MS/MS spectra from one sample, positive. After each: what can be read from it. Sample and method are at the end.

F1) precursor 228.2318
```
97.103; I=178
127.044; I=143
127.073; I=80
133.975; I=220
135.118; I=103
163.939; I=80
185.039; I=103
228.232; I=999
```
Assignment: Tentative composition C14H30NO+. Retention time: 437 s.

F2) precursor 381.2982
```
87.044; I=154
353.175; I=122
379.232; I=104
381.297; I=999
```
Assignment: The ion is C21H42NaO4+. Another ion of the same compound would help confirm this. Retention time: 471 s.

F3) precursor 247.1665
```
107.068; I=66
124.086; I=999 = C6H10N3+
161.080; I=47
165.117; I=106
170.000; I=42
200.971; I=91
211.135; I=108
```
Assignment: The ion is C12H19N6+. A better scan would help confirm this. (p = 0.93). Retention time: 423 s.

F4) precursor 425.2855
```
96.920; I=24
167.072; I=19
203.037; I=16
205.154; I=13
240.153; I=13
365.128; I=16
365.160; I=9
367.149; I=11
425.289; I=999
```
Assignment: Tentative composition C22H42NaO6+. Another ion of the same compound would help confirm this. Retention time: 444 s.

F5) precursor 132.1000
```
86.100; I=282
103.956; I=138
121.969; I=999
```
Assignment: Tentative composition C6H14NO2+. Some main peaks are unassigned, so the spectrum may be mixed. Retention time: 502 s.

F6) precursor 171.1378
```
109.101; I=122 = C8H13+ loss of C2H6O2
115.074; I=119 = C6H11O2+ loss of C4H8
171.137; I=999 = precursor
```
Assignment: C10H19O2+; most likely C10H18O2 as [M+H]+. No structure assigned. A better scan would help confirm this. (p = 0.85). Retention time: 447 s.
Ranked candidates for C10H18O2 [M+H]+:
2-Methylbutyl 3-methyl-2-butenoate, CCC(C)COC(=O)C=C(C)C, p=5%
CC1CCOC2(C1)CC(C)CO2 (in silico), p=3%
not listed, p=92%

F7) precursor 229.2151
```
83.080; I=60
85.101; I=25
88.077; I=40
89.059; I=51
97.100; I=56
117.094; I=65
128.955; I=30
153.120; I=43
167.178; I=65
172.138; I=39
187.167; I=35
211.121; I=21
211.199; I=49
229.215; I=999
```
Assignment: Tentative composition C14H29O2+. Retention time: 421 s.

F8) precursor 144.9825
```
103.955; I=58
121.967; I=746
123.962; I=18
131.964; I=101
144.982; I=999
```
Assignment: Tentative composition C5H2N2NaS+. A better scan would help confirm this. Retention time: 490 s.

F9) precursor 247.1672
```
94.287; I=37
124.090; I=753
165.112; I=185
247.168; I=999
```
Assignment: Tentative composition C12H19N6+. A better scan would help confirm this. Retention time: 461 s.

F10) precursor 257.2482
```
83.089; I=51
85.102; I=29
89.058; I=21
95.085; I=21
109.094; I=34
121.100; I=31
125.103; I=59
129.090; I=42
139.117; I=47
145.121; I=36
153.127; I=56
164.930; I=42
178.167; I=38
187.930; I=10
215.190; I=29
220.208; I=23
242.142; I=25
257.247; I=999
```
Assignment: The ion is C16H33O2+. A better scan would help confirm this. Retention time: 459 s.

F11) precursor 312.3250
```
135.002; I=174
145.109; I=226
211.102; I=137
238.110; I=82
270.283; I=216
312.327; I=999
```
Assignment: Tentative composition C20H42NO+. Retention time: 487 s.

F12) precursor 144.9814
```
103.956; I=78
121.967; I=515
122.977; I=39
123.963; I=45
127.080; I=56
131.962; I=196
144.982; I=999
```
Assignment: Likely inorganic or metal-containing ion. (p = 0.80). Retention time: 444 s.

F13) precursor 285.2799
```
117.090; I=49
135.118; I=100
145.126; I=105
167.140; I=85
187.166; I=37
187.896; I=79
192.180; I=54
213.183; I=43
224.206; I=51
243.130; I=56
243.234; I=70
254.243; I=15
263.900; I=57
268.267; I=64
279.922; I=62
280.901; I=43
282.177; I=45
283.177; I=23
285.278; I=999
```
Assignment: Tentative composition C18H37O2+. A better scan would help confirm this. Retention time: 494 s.

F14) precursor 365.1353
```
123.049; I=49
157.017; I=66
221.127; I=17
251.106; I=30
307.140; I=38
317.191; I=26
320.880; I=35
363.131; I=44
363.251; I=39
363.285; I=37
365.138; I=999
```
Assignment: Tentative composition C20H22NaO5+. A better scan would help confirm this. Retention time: 493 s.

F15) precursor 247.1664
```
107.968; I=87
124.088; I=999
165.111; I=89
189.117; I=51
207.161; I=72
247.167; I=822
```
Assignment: The ion is C12H19N6+. A better scan would help confirm this. Retention time: 476 s.

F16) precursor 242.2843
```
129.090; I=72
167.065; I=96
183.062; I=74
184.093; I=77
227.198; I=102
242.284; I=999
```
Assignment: Tentative composition C16H36N+. Retention time: 439 s.

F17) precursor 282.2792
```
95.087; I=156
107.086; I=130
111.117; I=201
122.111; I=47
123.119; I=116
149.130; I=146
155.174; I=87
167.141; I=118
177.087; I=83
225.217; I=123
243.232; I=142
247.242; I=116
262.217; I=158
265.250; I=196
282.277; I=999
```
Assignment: The ion is C18H36NO+. Retention time: 435 s.

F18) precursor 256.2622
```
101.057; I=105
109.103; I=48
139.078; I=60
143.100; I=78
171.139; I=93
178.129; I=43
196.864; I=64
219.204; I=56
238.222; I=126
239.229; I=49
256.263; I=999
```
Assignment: Tentative composition C16H34NO+. A better scan would help confirm this. Retention time: 428 s.

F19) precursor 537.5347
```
123.118; I=48
140.908; I=52
178.064; I=69
179.089; I=44
240.963; I=48
249.148; I=51
255.233; I=32
265.098; I=59
281.289; I=262
282.280; I=999 = C18H36NO+
283.283; I=263
284.290; I=66
299.309; I=281
299.689; I=14
300.320; I=62
310.311; I=35
311.316; I=50
337.108; I=20
373.086; I=59
376.969; I=32
486.984; I=35
537.534; I=763 = precursor
```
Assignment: Tentatively N-[2-(hexadecanoylamino)ethyl]hexadecanamide, CCCCCCCCCCCCCCCC(=O)NCCNC(=O)CCCCCCCCCCCCCCC or a related isomer (C34H68N2O2, [M+H]+). A better scan would help confirm this. (p = 0.63). Retention time: 496 s.
Ranked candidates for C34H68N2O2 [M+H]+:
N-[2-(hexadecanoylamino)ethyl]hexadecanamide, CCCCCCCCCCCCCCCC(=O)NCCNC(=O)CCCCCCCCCCCCCCC, p=63%
not listed, p=37%

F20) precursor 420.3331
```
140.958; I=89
171.137; I=999 = C10H19O2+ (*CCOC(=O)C(CC)CCCC)
172.140; I=254
197.088; I=161
223.117; I=142 = C9H19O6+
304.114; I=27
305.255; I=80
311.969; I=68
319.169; I=124
380.254; I=132
403.306; I=421 = C22H43O6+ loss of NH3
```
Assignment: [M+NH4]+ of C22H42O6, probably Triethylene glycol bis(2-ethylhexanoate), CCCCC(CC)C(=O)OCCOCCOCCOC(=O)C(CC)CCCC. (p = 0.72). Retention time: 448 s.
Ranked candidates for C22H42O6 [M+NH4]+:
Triethylene glycol bis(2-ethylhexanoate), CCCCC(CC)C(=O)OCCOCCOCCOC(=O)C(CC)CCCC, p=72%
not listed, p=28%

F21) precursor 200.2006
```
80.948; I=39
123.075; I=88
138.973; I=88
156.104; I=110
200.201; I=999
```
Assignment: The ion is C12H26NO+. Retention time: 501 s.

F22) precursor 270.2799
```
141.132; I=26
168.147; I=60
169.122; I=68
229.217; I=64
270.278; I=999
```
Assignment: Tentative composition C17H36NO+. A better scan would help confirm this. Retention time: 494 s.

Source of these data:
Acquired on: maXis
Study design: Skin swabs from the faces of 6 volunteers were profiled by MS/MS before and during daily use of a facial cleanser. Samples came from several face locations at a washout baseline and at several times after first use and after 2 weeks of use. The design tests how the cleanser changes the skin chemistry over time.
Run type: blank
Data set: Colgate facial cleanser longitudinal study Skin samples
